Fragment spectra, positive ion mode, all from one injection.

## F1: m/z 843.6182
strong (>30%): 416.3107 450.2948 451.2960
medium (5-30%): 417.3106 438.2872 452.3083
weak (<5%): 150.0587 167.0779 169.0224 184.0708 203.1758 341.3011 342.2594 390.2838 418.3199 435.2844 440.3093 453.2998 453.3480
Ion formula probably C46H88N2O9P+. Estimated probability 0.66. RT 8.3 min.

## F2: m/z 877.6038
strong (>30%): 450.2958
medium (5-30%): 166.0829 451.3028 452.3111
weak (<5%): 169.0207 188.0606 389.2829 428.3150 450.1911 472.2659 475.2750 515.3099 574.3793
Ion formula probably C54H82N2NaO6+. This ion alone may not settle the call. Estimated probability 0.60. RT 8.3 min.
Peak formulas, by exact mass: 166.0829 C7H13NNaO2+

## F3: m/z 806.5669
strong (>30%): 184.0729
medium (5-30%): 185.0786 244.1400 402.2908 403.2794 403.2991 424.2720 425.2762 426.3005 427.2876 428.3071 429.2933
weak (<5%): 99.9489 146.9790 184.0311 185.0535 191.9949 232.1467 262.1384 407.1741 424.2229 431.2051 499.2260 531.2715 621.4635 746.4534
Likely formula C46H80NO8P ([M+H]+, ion C46H81NO8P+). Likely class: Glycerophospholipids. Estimated probability 0.77. RT 8.0 min.
Peak formulas, by exact mass: 184.0729 C5H15NO4P+; 403.2794 C25H39O4+

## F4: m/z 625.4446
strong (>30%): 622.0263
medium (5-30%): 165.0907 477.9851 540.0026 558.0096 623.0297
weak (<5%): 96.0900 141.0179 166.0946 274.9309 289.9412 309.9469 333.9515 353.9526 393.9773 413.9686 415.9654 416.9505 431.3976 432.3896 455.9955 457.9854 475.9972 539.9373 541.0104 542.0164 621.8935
Ion formula probably C39H61O6+. This spectrum alone may not be enough to confirm it. Some main peaks are unassigned, so the spectrum may be mixed. RT 9.5 min.

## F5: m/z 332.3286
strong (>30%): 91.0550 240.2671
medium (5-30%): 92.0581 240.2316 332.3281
[M]+ of C23H42N; probably Benzyl-dimethyl-tetradecylammonium, CCCCCCCCCCCCCC[N+](C)(C)Cc1ccccc1 or a near isomer. Likely class: Benzene and substituted derivatives. Estimated probability 0.81. RT 12.1 min.
Chance of each structure: Benzyl-dimethyl-tetradecylammonium, CCCCCCCCCCCCCC[N+](C)(C)Cc1ccccc1 as [M]+, p=44%; Piptamine(antibiotic), CCCCCCCCCCCCCCCN(C)Cc1ccccc1 as [M+H]+, p=6%; N-benzylhexadecan-1-amine, CCCCCCCCCCCCCCCCNCc1ccccc1 as [M+H]+, p=5%; something else, p=45%
Peak formulas, by exact mass: 91.0550 C7H7+; 240.2671 C16H34N+ (C7H8 lost); 332.3281 C23H42N+ precursor

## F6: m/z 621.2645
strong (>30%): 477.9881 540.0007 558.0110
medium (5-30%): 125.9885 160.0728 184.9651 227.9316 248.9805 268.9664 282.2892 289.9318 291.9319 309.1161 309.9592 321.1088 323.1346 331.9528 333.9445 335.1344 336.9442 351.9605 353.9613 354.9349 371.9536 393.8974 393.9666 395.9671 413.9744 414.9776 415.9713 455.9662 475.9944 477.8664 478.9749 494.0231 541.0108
Ion formula probably C34H38N4NaO6+. This ion alone may not settle the call. Some main peaks are unassigned, so the spectrum may be mixed. RT 7.3 min.

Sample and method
Source: Mus musculus
Mass spectrometer: maXis
Sample: material: ileum; health: healthy; extract: methanol-water (7:3); treatment: gavage of Glycocholic acid; method: C18 reverse phase, ESI positive, maXis Impact HD; background: antibiotic treated (ampicillin, vancomycin, neomycin, metronidazole)
Dataset: Antibiotic Mice All Tissue
Keywords: Antibiotics, Bile Acids, Mice tissue
Accession: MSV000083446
